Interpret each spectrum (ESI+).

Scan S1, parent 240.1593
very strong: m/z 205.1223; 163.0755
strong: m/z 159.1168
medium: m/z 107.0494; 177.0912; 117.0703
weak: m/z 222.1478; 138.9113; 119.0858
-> Likely 2-Hydroxyibuprofen, CC(C(=O)O)c1ccc(CC(C)(C)O)cc1 (C13H18O3, [M+NH4]+). It comes off at 5.5 min.
Assigned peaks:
205.1223 C13H17O2+ loss of H2O + NH3
177.0912 C11H13O2+ loss of C2H9NO
163.0755 C10H11O2+ (*Cc1ccc(C(C)C(=O)O)cc1)
159.1168 C12H15+ loss of CH7NO3
117.0703 C9H9+ loss of C4H13NO3
107.0494 C7H7O+ loss of C6H15NO2
Candidates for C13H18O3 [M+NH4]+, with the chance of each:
2-Hydroxyibuprofen, CC(C(=O)O)c1ccc(CC(C)(C)O)cc1, p=81%
something else, p=19%

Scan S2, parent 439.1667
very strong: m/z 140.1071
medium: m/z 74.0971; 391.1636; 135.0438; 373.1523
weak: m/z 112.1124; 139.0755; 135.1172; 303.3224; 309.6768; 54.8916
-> Precursor loses CH4S to 391.1636. Fragments with one fitting formula: 140.1071 C8H14NO+. No confident formula. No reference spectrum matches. It comes off at 5.5 min.

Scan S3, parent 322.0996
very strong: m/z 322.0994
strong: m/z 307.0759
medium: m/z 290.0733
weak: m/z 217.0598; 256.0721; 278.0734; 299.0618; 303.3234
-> C15H14F2N3O3+; most likely C15H13F2N3O3 as [M+H]+. No structure assigned. It comes off at 5.4 min.
Assigned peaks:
322.0994 precursor
307.0759 C14H11F2N3O3+•
290.0733 C14H10F2N3O2+ loss of CH4O
256.0721 C13H10N3O3+ loss of C2H4F2

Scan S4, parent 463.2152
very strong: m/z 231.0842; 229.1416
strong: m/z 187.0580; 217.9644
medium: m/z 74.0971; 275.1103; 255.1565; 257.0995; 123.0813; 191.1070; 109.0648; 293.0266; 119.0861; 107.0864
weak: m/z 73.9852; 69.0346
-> Fragments with one fitting formula: 119.0861 C9H11+, 109.0648 C7H9O+. No confident formula. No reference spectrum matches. It comes off at 5.5 min.

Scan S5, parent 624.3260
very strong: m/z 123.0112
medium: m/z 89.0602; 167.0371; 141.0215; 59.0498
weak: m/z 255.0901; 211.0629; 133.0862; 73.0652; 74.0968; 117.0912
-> C25H54NO14S+; most likely C25H50O14S as [M+NH4]+. No structure assigned. It comes off at 5.4 min.
Assigned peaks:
255.0901 C9H19O6S+
167.0371 C5H11O4S+
141.0215 C3H9O4S+
123.0112 C3H7O3S+
89.0602 C4H9O2+
59.0498 C3H7O+
Candidates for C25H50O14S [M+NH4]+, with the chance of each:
CC(C)(C)OC(=O)COCCOCCOCCOCCOCCOCCOCCOCCOCCOS(C)(=O)=O (in silico), p=15%
something else, p=85%

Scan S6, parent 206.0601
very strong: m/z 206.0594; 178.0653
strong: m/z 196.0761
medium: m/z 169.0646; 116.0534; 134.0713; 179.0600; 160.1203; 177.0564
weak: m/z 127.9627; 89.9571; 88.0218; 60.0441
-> Ion formula C14H8NO+; adduct and structure open. It comes off at 5.5 min.

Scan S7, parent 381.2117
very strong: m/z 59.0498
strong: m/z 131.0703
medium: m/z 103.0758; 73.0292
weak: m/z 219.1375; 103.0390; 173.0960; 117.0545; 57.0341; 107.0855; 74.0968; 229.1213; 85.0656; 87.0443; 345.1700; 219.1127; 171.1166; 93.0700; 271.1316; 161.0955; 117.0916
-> C17H33O9+; most likely C17H32O9 as [M+H]+. No structure assigned. Another ion of the same compound would help confirm this. It comes off at 5.4 min.
Assigned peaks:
219.1375 C14H19O2+ loss of C3H14O7
173.0960 C12H13O+
131.0703 C6H11O3+
117.0545 C5H9O3+
103.0758 C5H11O2+
103.0390 C4H7O3+
73.0292 C3H5O2+
59.0498 C3H7O+

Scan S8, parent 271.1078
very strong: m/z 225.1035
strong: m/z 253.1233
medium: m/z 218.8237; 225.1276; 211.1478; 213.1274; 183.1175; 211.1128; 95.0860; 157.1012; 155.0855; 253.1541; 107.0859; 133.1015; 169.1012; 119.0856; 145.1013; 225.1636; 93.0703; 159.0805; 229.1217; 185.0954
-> Ion formula C15H15N2O3+; adduct and structure open. Another ion of the same compound would help confirm this. It comes off at 5.5 min.

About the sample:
Source given for the study: environmental samples
MS platform: Q Exactive HF
Preparation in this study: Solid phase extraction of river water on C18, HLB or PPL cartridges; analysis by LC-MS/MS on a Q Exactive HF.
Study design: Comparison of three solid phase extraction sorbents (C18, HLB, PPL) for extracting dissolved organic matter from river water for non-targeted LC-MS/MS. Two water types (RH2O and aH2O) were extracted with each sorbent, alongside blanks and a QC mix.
Extract: C18 solid phase extraction
Material: river water dissolved organic matter
Study: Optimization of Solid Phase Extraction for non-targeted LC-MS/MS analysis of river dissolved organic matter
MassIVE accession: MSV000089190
